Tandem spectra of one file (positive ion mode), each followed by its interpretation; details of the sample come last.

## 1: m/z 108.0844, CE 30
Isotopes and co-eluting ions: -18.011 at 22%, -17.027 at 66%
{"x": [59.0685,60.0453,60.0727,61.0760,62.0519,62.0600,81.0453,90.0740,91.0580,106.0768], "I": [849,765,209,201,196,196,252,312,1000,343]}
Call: Precursor loses NH3 to 91.0580, H2O to 90.0740. No formula scored well. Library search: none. Observed at 10.0 min.

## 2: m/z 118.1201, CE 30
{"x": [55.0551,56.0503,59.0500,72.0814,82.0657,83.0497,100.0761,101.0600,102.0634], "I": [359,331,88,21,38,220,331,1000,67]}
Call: No formula scored well. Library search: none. The spectrum may be mixed. Observed at 9.8 min.

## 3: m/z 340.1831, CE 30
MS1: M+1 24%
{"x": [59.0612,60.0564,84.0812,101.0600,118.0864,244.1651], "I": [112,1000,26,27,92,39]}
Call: Fragments with one fitting formula: 118.0864 C5H12NO2+, 59.0612 C2H7N2+. No formula scored well. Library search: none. Observed at 9.8 min.

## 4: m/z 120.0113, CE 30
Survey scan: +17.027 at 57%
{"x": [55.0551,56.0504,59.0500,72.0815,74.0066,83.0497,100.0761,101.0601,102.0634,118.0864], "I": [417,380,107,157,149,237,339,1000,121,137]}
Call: Ion formula probably C3H6NO2S+. Possibly formed in the source. Much of the strong signal is not assigned to this ion. Observed at 10.2 min.

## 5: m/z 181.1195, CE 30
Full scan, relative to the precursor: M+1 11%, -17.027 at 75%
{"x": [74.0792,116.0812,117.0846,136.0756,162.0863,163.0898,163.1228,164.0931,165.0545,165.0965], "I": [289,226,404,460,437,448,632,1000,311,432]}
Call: Precursor loses NH3 to 164.0931. Fragments with one fitting formula: 116.0812 C4H10N3O+. No formula scored well. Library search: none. Observed at 10.0 min.

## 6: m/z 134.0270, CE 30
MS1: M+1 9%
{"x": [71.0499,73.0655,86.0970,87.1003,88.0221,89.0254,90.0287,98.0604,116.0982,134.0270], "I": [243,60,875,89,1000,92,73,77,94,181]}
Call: Ion formula probably C4H8NO2S+. Likely class: Carboxylic acids and derivatives. Observed at 10.2 min.
Peaks:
- 71.0499 C4H7O+ loss of HNOS
- 88.0221 C3H6NS+ loss of CH2O2
- 134.0270 C4H8NO2S+ (precursor)
Candidates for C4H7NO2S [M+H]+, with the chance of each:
- Thiazolidine-4-carboxylic acid, O=C(O)C1CSCN1: 0.24
- 1,3-thiazolidine-2-carboxylic acid, O=C(O)C1NCCS1: 0.04
- not listed: 0.72

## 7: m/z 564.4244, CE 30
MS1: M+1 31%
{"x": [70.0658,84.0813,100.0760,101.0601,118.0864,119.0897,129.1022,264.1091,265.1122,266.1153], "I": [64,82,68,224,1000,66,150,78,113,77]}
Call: Fragments with one fitting formula: 118.0864 C5H12NO2+, 101.0601 C5H9O2+, 100.0760 C5H10NO+, 84.0813 C5H10N+, 70.0658 C4H8N+. No formula scored well. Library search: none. Observed at 9.8 min.

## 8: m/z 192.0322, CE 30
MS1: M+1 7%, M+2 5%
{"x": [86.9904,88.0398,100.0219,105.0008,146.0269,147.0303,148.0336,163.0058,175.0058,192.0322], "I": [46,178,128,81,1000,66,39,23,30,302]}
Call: Tentatively 2-methyl-1,3-thiazolidine-2,4-dicarboxylic acid, CC1(C(=O)O)NC(C(=O)O)CS1 (C6H9NO4S, [M+H]+). Likely class: Carboxylic acids and derivatives. Observed at 9.8 min.
Peaks:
- 86.9904 C3H3OS+
- 88.0398 C3H6NO2+
- 100.0219 C4H6NS+ loss of C2H4O4
- 105.0008 C3H5O2S+ loss of C3H5NO2
- 146.0269 C5H8NO2S+ loss of CH2O2
- 192.0322 C6H10NO4S+ (precursor)
Candidates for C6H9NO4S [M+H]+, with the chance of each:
- 2-methyl-1,3-thiazolidine-2,4-dicarboxylic acid, CC1(C(=O)O)NC(C(=O)O)CS1: 0.50
- 2-(carboxymethyl)-1,3-thiazolidine-4-carboxylic acid, O=C(O)CC1NC(C(=O)O)CS1: 0.08
- 2-methyl-1,3-thiazolidine-2,5-dicarboxylic acid, CC1(C(=O)O)NCC(C(=O)O)S1: 0.05
- thiomorpholine-3,5-dicarboxylic acid, O=C(O)C1CSCC(C(=O)O)N1: 0.04
- not listed: 0.33

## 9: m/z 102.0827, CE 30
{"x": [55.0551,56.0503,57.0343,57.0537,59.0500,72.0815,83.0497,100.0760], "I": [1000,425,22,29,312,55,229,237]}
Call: No formula scored well. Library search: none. The spectrum may be mixed. Observed at 9.8 min.

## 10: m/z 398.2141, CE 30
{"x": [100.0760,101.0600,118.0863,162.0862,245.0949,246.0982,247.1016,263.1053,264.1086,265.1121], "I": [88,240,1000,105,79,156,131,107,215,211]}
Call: Fragments with one fitting formula: 118.0863 C5H12NO2+, 101.0600 C5H9O2+, 100.0760 C5H10NO+. No formula scored well. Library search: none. Observed at 9.7 min.

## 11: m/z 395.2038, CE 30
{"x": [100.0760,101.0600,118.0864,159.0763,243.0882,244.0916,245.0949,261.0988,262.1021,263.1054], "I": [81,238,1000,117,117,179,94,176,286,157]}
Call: Fragments with one fitting formula: 159.0763 C6H11N2O3+, 118.0864 C5H12NO2+, 101.0600 C5H9O2+, 100.0760 C5H10NO+. No formula scored well. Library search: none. Observed at 9.8 min.

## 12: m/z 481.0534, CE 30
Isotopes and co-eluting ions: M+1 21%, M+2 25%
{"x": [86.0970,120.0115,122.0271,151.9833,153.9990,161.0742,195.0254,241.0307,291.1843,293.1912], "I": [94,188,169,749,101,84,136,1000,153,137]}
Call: The ion at 241.0307 would be the monomer if this is a proton-bound dimer. Fragments with one fitting formula: 86.0970 C5H12N+. No formula scored well. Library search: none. Observed at 10.2 min.

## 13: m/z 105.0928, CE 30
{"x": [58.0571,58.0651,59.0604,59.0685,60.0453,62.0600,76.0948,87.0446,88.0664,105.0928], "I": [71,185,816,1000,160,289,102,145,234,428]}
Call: Precursor loses NH3 to 88.0664. No formula scored well. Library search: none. Observed at 9.7 min.

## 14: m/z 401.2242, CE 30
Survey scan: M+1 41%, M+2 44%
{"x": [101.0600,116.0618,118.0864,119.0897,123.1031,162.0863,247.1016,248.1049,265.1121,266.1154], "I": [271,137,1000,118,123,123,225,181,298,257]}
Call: Fragments with one fitting formula: 118.0864 C5H12NO2+, 101.0600 C5H9O2+. No formula scored well. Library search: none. Observed at 9.7 min.

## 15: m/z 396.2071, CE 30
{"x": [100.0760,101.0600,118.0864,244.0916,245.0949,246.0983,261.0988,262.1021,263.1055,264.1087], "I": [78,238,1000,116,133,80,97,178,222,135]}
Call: Fragments with one fitting formula: 118.0864 C5H12NO2+, 101.0600 C5H9O2+, 100.0760 C5H10NO+. No formula scored well. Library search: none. Observed at 9.8 min.

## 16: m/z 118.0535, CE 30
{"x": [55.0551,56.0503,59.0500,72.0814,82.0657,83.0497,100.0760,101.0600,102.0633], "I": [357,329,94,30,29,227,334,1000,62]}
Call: Fragments with one fitting formula: 55.0551 C4H7+. No formula scored well. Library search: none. The spectrum may be mixed. Observed at 9.8 min.

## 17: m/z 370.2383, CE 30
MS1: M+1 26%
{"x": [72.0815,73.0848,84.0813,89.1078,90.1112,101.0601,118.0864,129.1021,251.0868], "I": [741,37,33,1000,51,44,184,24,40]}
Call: Fragments with one fitting formula: 118.0864 C5H12NO2+, 89.1078 C4H13N2+, 72.0815 C4H10N+. No formula scored well. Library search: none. Observed at 9.9 min.

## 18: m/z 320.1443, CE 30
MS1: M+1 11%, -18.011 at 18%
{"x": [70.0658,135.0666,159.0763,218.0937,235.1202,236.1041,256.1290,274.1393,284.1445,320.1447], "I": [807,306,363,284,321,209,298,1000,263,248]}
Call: Ion formula probably C12H22N3O7+. Another ion of the same compound would help confirm this. Observed at 9.8 min.
Peaks:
- 70.0658 C4H8N+
- 159.0763 C6H11N2O3+
- 218.0937 C11H12N3O2+
- 236.1041 C11H14N3O3+ loss of CH8O4
- 256.1290 C11H18N3O4+ loss of CH2O2 + H2O
- 274.1393 C11H20N3O5+ loss of CH2O2
- 320.1447 C12H22N3O7+ (precursor)

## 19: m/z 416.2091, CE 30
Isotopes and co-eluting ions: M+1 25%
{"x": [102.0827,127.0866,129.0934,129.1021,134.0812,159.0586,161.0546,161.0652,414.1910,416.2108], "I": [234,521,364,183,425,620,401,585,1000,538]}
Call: Fragments with one fitting formula: 134.0812 C5H12NO3+. No formula scored well. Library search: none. Observed at 9.9 min.

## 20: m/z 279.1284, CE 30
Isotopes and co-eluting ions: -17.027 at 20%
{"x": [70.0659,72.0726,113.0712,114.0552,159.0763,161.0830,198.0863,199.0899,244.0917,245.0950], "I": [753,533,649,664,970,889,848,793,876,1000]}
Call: Precursor loses H2O + NH3 to 244.0917. Fragments with one fitting formula: 159.0763 C6H11N2O3+, 114.0552 C5H8NO2+, 113.0712 C5H9N2O+, 70.0659 C4H8N+. Possible markers: 70.0659 (proline immonium). No formula scored well. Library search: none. Observed at 9.8 min.

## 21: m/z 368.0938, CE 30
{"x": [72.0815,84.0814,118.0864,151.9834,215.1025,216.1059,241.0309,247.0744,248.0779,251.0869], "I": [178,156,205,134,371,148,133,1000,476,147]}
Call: Fragments with one fitting formula: 118.0864 C5H12NO2+, 84.0814 C5H10N+, 72.0815 C4H10N+. Possible markers: 84.0814 (lysine or pipecolate immonium). No formula scored well. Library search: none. The spectrum may be mixed. Observed at 10.1 min.

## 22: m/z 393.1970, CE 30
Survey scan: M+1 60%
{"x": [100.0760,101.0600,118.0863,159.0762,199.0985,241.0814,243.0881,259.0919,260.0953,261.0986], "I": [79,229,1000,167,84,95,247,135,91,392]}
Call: Fragments with one fitting formula: 159.0762 C6H11N2O3+, 118.0863 C5H12NO2+, 101.0600 C5H9O2+, 100.0760 C5H10NO+. No formula scored well. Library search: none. Observed at 9.8 min.

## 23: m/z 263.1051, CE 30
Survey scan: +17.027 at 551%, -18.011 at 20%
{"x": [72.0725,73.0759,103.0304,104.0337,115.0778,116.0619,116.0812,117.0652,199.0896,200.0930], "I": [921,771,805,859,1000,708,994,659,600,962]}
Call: Precursor loses CH2O2 + H2O to 199.0896. Fragments with one fitting formula: 104.0337 C3H6NO3+, 73.0759 C3H9N2+. No formula scored well. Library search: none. Observed at 9.7 min.

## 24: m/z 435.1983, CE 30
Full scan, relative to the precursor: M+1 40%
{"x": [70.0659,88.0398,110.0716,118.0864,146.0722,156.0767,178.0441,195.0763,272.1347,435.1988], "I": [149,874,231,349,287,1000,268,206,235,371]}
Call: Fragments with one fitting formula: 156.0767 C6H10N3O2+, 118.0864 C5H12NO2+, 88.0398 C3H6NO2+, 70.0659 C4H8N+. Ranked ion formulas (unconfirmed): C19H27N6O6+ (score 0.44, explains 89%). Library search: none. Observed at 9.9 min.

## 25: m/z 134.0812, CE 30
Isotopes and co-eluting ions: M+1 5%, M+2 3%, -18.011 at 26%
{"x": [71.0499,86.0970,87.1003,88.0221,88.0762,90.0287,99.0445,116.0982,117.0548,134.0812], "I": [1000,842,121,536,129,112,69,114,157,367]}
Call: Ion C5H12NO3+, likely [M+H]+ of C5H11NO3; structure open. Observed at 10.1 min.

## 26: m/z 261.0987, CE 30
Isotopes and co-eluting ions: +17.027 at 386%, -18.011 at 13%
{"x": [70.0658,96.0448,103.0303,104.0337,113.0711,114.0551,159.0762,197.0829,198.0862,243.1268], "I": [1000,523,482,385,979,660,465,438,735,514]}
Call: Precursor loses CH2O2 + H2O to 197.0829. Fragments with one fitting formula: 159.0762 C6H11N2O3+, 114.0551 C5H8NO2+, 113.0711 C5H9N2O+, 104.0337 C3H6NO3+, 96.0448 C5H6NO+, 70.0658 C4H8N+. Possible markers: 70.0658 (proline immonium). No formula scored well. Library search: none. Observed at 9.8 min.

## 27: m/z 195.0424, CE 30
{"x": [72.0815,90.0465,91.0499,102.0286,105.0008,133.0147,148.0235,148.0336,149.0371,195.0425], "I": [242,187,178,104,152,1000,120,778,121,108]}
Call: Fragments with one fitting formula: 72.0815 C4H10N+. No formula scored well. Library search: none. Observed at 9.7 min.

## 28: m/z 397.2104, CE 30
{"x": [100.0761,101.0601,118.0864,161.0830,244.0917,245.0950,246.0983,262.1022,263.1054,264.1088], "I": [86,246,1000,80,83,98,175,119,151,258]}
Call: Fragments with one fitting formula: 118.0864 C5H12NO2+, 101.0601 C5H9O2+, 100.0761 C5H10NO+. No formula scored well. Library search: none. Observed at 9.8 min.

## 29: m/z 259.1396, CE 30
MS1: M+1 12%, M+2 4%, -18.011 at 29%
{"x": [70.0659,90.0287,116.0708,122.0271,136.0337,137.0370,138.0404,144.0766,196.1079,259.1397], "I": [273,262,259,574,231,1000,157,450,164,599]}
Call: Ion formula probably C10H19N4O4+. Observed at 10.2 min.

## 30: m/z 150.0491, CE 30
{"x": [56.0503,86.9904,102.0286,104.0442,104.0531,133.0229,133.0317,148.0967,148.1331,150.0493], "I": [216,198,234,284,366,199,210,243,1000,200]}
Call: Precursor loses NH3 to 133.0229, CH2O2 to 104.0442. No formula scored well. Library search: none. Observed at 9.7 min.

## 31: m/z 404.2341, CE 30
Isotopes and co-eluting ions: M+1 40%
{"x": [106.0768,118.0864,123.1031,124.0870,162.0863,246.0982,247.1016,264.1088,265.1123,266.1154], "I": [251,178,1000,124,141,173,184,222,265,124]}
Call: Fragments with one fitting formula: 124.0870 C6H10N3+, 118.0864 C5H12NO2+. No formula scored well. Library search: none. Observed at 9.9 min.

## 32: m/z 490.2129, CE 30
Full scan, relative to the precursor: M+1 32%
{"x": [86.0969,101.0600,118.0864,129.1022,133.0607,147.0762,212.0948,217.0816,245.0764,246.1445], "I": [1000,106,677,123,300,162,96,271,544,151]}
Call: Reads as magnesium adduct ion (MgC18H34N4O10+). Observed at 9.8 min.

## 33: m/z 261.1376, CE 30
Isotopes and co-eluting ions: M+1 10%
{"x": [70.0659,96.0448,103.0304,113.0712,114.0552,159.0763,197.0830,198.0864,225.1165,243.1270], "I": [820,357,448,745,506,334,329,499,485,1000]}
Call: Precursor loses H2O to 243.1270, 2 H2O to 225.1165. Ranked ion formulas (unconfirmed): C10H21N4O2S+ (score 0.66, explains 64%). The first would be C10H20N4O2S as [M+H]+. Under C10H21N4O2S+: fragments: 243.1270 C10H19N4OS+, 225.1165 C10H17N4S+, 114.0552 C5H8NO2+, 113.0712 C5H9N2O+, 96.0448 C5H6NO+, 70.0659 C4H8N+. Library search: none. Observed at 9.9 min.

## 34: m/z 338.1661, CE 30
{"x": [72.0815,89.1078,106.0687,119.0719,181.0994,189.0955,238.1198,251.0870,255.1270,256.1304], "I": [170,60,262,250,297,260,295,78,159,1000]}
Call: Fragments with one fitting formula: 89.1078 C4H13N2+, 72.0815 C4H10N+. No formula scored well. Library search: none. Observed at 10.2 min.

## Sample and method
Source: Mus musculus gut microbiota
Acquired on: Thermo Q Exactive Orbitrap
Study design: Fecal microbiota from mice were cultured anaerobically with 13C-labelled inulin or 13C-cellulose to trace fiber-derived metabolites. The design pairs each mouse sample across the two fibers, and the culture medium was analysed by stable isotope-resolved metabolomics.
Sample: dose: 4 g/L; treatment: 13C-inulin; method: HILIC positive mode; time: 24 h; material: culture medium of fecal microbiota
Title: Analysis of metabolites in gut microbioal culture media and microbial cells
